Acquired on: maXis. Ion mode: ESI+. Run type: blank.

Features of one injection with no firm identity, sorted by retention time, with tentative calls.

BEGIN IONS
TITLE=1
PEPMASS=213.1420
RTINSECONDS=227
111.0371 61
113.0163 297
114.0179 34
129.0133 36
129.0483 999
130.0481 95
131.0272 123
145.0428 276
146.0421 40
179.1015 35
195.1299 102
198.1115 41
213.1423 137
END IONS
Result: Tentative formulas, best first: C11H21N2S+, score 0.47.

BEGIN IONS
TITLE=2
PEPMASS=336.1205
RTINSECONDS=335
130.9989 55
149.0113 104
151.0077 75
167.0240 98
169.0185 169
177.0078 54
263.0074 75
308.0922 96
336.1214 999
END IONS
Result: The ion is C18H19NNaO4+. Another ion of the same compound would help confirm this.

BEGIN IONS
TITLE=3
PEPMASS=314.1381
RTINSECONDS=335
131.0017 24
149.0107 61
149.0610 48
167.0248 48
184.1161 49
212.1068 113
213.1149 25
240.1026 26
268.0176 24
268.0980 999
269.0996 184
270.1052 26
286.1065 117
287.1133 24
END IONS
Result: [M+H]+ of C18H19NO4, probably Coumarin 314, CCOC(=O)c1cc2cc3c4c(c2oc1=O)CCCN4CCC3. Class: Coumarins and derivatives. Estimated probability 0.88.
Chance of each structure for C18H19NO4 [M+H]+: 88% Coumarin 314, CCOC(=O)c1cc2cc3c4c(c2oc1=O)CCCN4CCC3; 12% none of these
Fragment ions: 212.1068 C14H14NO+; 268.0980 C16H14NO3+ loss of C2H6O; 286.1065 C16H16NO4+ loss of C2H4

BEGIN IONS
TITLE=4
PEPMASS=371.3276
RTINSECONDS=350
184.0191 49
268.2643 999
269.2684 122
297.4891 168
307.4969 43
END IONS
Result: Tentative composition C21H43N2O3+. Estimated probability 0.81.
Fragment ions: 268.2643 C17H34NO+

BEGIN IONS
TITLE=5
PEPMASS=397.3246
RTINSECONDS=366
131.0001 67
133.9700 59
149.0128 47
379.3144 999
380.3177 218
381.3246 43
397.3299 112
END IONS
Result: Losses from the precursor: H2O to 379.3144. Tentative formulas, best first: C23H45N2OS+, score 0.24.

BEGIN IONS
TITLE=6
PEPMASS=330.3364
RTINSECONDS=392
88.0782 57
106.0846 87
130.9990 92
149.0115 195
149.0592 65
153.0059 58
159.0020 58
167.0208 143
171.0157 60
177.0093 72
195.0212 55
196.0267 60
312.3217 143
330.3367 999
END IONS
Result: Tentative composition C20H44NO2+.

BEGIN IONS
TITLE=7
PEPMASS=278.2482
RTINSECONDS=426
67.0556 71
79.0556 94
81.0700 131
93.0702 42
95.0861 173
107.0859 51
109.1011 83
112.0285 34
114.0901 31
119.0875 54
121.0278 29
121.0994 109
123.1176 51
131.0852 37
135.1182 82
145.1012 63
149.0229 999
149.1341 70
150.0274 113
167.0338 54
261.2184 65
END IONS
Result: Tentative composition C18H32NO+. A better scan would help confirm this. Some main peaks are unassigned, so the spectrum may be mixed.

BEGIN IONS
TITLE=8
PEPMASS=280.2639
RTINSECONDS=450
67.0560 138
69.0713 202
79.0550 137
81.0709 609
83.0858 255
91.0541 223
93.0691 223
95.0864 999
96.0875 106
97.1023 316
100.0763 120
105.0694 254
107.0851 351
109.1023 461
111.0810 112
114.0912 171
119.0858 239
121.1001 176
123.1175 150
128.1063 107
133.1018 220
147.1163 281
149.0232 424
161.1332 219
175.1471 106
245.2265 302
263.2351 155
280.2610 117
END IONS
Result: Tentatively the lipid FA 18:2 amide (C18H33NO, [M+H]+). Estimated probability 0.52.
Fragment ions: 79.0550 C6H7+; 81.0709 C6H9+; 83.0858 C6H11+; 91.0541 C7H7+; 93.0691 C7H9+; 95.0864 C7H11+; 97.1023 C7H13+; 100.0763 C5H10NO+; 105.0694 C8H9+; 107.0851 C8H11+; 109.1023 C8H13+; 111.0810 C7H11O+; 114.0912 C6H12NO+; 119.0858 C9H11+; 121.1001 C9H13+; 123.1175 C9H15+; 128.1063 C7H14NO+; 133.1018 C10H13+; 147.1163 C11H15+; 245.2265 C18H29+ loss of H2O + NH3; 263.2351 C18H31O+ loss of NH3; 280.2610 precursor

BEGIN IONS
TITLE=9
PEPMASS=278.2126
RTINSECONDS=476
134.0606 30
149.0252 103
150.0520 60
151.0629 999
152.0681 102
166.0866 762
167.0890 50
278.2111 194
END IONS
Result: Tentatively 2-Ethylhexyl 4-(dimethylamino)benzoate, CCCCC(CC)COC(=O)c1ccc(N(C)C)cc1 (C17H27NO2, [M+H]+). Estimated probability 0.68.
Chance of each structure for C17H27NO2 [M+H]+: 68% 2-Ethylhexyl 4-(dimethylamino)benzoate, CCCCC(CC)COC(=O)c1ccc(N(C)C)cc1; 8% octyl 4-(dimethylamino)benzoate, CCCCCCCCOC(=O)c1ccc(N(C)C)cc1; 24% none of these
Fragment ions: 151.0629 C8H9NO2+•; 166.0866 C9H12NO2+; 278.2111 precursor

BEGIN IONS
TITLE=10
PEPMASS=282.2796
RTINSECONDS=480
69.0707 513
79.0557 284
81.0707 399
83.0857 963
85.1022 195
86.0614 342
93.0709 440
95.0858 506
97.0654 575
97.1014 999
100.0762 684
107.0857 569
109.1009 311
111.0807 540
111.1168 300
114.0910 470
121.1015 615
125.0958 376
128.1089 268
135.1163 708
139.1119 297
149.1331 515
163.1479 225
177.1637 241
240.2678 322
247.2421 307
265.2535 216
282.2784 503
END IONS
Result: Tentatively the lipid FA 18:1 amide (C18H35NO, [M+H]+). Estimated probability 0.51.
Fragment ions: 69.0707 C5H9+; 81.0707 C6H9+; 83.0857 C6H11+; 85.1022 C6H13+; 93.0709 C7H9+; 95.0858 C7H11+; 97.0654 C6H9O+; 97.1014 C7H13+; 100.0762 C5H10NO+; 107.0857 C8H11+; 109.1009 C8H13+; 111.0807 C7H11O+; 111.1168 C8H15+; 114.0910 C6H12NO+; 121.1015 C9H13+; 125.0958 C8H13O+; 135.1163 C10H15+; 139.1119 C9H15O+; 149.1331 C11H17+; 240.2678 C16H34N+ loss of C2H2O; 247.2421 C18H31+ loss of H2O + NH3; 265.2535 C18H33O+ loss of NH3; 282.2784 precursor

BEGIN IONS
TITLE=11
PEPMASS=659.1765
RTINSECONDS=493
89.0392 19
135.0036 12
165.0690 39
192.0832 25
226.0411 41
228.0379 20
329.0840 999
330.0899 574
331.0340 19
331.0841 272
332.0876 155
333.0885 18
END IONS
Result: Tentative composition C42H29Cl2N4+. Estimated probability 0.80.

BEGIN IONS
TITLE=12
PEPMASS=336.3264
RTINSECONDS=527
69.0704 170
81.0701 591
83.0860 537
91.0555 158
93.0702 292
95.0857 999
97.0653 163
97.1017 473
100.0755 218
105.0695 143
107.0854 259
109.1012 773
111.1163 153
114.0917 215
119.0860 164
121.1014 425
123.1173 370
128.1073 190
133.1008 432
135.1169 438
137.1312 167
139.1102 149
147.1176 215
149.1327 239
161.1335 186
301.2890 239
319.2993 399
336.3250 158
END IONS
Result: The ion is C22H42NO+. Estimated probability 0.97.
Fragment ions: 69.0704 C5H9+; 81.0701 C6H9+; 83.0860 C6H11+; 93.0702 C7H9+; 95.0857 C7H11+; 97.0653 C6H9O+; 97.1017 C7H13+; 100.0755 C5H10NO+; 105.0695 C8H9+; 107.0854 C8H11+; 109.1012 C8H13+; 111.1163 C8H15+; 114.0917 C6H12NO+; 119.0860 C9H11+; 121.1014 C9H13+; 123.1173 C9H15+; 128.1073 C7H14NO+; 133.1008 C10H13+; 135.1169 C10H15+; 137.1312 C10H17+; 147.1176 C11H15+; 149.1327 C11H17+; 161.1335 C12H17+; 301.2890 C22H37+ loss of H2O + NH3; 319.2993 C22H39O+ loss of NH3; 336.3250 precursor

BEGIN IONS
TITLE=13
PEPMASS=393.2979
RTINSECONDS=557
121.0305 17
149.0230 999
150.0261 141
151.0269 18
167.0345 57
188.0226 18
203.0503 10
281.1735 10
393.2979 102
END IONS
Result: Likely formula C22H42O4 ([M+Na]+, ion C22H42NaO4+).

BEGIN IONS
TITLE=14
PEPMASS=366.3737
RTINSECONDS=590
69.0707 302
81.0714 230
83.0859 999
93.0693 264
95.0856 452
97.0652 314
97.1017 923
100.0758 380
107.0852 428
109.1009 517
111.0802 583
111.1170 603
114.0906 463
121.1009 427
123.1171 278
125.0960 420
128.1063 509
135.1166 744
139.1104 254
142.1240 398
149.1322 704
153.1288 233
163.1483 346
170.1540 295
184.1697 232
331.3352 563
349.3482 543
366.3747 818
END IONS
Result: Tentatively the lipid FA 24:1 amide (C24H47NO, [M+H]+). Estimated probability 0.54.
Fragment ions: 69.0707 C5H9+; 83.0859 C6H11+; 93.0693 C7H9+; 95.0856 C7H11+; 97.0652 C6H9O+; 97.1017 C7H13+; 100.0758 C5H10NO+; 107.0852 C8H11+; 109.1009 C8H13+; 111.0802 C7H11O+; 111.1170 C8H15+; 114.0906 C6H12NO+; 121.1009 C9H13+; 123.1171 C9H15+; 125.0960 C8H13O+; 128.1063 C7H14NO+; 135.1166 C10H15+; 139.1104 C9H15O+; 149.1322 C11H17+; 163.1483 C12H19+; 170.1540 C10H20NO+; 184.1697 C11H22NO+; 331.3352 C24H43+ loss of H2O + NH3; 349.3482 C24H45O+ loss of NH3; 366.3747 precursor

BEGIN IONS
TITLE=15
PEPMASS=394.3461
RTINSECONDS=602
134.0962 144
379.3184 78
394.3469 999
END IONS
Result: Tentatively DODPA, CC(C)(C)CC(C)(C)c1ccc(Nc2ccc(C(C)(C)CC(C)(C)C)cc2)cc1 (C28H43N, [M+H]+). A better scan would help confirm this. Estimated probability 0.64.
Chance of each structure for C28H43N [M+H]+: 64% DODPA, CC(C)(C)CC(C)(C)c1ccc(Nc2ccc(C(C)(C)CC(C)(C)C)cc2)cc1; 10% CCCCCC(C)(C)c1ccc(Nc2ccc(C(C)(C)CCCCC)cc2)cc1; 3% CCC(C)(C)C(C)(C)c1ccc(Nc2ccc(C(C)(C)C(C)(C)CC)cc2)cc1; 23% none of these
Fragment ions: 134.0962 C9H12N+; 394.3469 precursor

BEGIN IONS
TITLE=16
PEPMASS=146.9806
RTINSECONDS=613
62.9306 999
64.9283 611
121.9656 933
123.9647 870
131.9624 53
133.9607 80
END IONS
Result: Reads as inorganic or metal-containing ion. Estimated probability 0.80.

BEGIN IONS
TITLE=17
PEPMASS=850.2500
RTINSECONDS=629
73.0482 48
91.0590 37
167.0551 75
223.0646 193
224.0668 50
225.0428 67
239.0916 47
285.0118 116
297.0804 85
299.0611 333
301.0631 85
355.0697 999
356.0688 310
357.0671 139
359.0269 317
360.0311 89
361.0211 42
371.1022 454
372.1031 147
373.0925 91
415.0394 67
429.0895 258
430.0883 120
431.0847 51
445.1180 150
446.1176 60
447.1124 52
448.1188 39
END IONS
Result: Reads as siloxane background ion. Estimated probability 0.95.

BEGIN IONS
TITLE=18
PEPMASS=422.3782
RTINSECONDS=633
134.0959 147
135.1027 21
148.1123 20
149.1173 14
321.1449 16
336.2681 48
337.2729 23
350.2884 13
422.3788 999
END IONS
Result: Likely formula C30H47N ([M+H]+, ion C30H48N+). Class: Benzene and substituted derivatives. Estimated probability 0.71.
Fragment ions: 134.0959 C9H12N+; 148.1123 C10H14N+; 336.2681 C24H34N+ loss of C6H14; 422.3788 precursor

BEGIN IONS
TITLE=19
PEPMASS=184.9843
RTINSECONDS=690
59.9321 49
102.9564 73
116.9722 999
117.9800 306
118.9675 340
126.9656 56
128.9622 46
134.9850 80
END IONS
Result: Reads as inorganic or metal-containing ion. Estimated probability 0.80.
